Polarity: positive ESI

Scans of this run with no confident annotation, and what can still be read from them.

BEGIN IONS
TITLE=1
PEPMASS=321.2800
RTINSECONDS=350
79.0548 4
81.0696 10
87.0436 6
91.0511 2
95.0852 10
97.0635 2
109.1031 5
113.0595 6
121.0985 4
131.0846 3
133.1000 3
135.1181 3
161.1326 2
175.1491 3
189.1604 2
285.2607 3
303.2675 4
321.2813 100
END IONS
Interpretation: Losses from the precursor: H2O to 303.2675. Candidate ion formulas, none certain: C21H37O2+ (61% of fragment height). The first would be C21H36O2 as [M+H]+. Assuming C21H37O2+: main product ions: 303.2675 C21H35O+, 175.1491 C13H19+, 161.1326 C12H17+, 133.1000 C10H13+, 131.0846 C10H11+, 113.0595 C6H9O2+, 95.0852 C7H11+, 87.0436 C4H7O2+, 81.0696 C6H9+, 79.0548 C6H7+. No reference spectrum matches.

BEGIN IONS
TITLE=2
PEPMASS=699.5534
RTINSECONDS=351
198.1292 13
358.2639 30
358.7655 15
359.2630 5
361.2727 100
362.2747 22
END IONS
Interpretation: Ion formula probably C42H76NaO6+.

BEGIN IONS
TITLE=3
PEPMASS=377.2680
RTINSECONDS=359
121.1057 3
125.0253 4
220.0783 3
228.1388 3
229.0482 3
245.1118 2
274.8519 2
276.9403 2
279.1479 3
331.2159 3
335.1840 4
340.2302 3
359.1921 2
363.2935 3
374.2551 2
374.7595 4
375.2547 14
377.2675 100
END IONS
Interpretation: Ion formula probably C21H38NaO4+. This ion alone may not settle the call.
